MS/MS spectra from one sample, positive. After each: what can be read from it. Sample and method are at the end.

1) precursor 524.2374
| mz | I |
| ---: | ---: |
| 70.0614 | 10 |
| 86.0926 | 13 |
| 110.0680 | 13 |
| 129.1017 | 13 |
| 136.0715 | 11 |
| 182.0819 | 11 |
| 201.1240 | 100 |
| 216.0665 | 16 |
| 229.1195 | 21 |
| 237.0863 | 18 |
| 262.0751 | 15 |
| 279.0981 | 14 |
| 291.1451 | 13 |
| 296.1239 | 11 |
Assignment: Likely formula C23H33N5O9 ([M+H]+, ion C23H34N5O9+). Retention 198 s.
Candidates for C23H33N5O9 [M+H]+, with the chance of each: 14% CC(C)CC(N)C(=O)NC(CC(=O)O)C(=O)NC(CC(N)=O)C(=O)NC(Cc1ccc(O)cc1)C(=O)O; 4% CCC(C)C(NC(=O)C(N)CC(=O)O)C(=O)NC(CC(N)=O)C(=O)NC(Cc1ccc(O)cc1)C(=O)O (in silico); 3% CC(C)CC(NC(=O)C(N)CC(=O)O)C(=O)NC(CC(N)=O)C(=O)NC(Cc1ccc(O)cc1)C(=O)O (in silico); 79% other
Fragment ions: 129.1017 C6H13N2O+; 136.0715 C3H10N3O3+; 182.0819 C9H12NO3+; 201.1240 C9H17N2O3+; 216.0665 C12H10NO3+; 229.1195 C10H17N2O4+; 237.0863 C11H13N2O4+; 279.0981 C13H15N2O5+; 296.1239 C13H18N3O5+

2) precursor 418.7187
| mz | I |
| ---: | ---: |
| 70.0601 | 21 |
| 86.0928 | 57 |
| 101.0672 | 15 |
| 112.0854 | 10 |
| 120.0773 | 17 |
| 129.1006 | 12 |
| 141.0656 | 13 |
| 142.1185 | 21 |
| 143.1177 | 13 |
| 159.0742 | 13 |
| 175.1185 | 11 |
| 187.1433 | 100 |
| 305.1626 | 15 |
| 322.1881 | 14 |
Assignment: Small ions: 141.0656 C6H9N2O2+. No formula scored well. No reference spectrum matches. Retention 200 s.

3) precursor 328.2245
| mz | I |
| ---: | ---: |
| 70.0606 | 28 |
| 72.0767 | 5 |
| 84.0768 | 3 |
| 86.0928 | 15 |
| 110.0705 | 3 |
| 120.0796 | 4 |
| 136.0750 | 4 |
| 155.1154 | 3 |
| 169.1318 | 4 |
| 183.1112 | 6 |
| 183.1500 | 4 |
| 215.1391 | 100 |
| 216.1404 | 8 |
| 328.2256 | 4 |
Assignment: Tentatively Ile-Pro-Val, CCC(C)C(N)C(=O)N1CCCC1C(=O)NC(C(=O)O)C(C)C or a related isomer (C16H29N3O4, [M+H]+). Retention 202 s.
Candidates for C16H29N3O4 [M+H]+, with the chance of each: 27% Ile-Pro-Val, CCC(C)C(N)C(=O)N1CCCC1C(=O)NC(C(=O)O)C(C)C; 13% Leu-Pro-Val, CC(C)CC(N)C(=O)N1CCCC1C(=O)NC(C(=O)O)C(C)C; 60% other
Fragment ions: 136.0750 C8H10NO+; 215.1391 C10H19N2O3+; 328.2256 C16H30N3O4+ precursor

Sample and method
Source: Homo sapiens
Acquired on: maXis
Method: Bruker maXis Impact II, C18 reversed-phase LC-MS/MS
Clinical group: cystic fibrosis
Material: sputum
Extract: ethyl acetate and methanol
Study: Longitudinal CF Sputum Samples
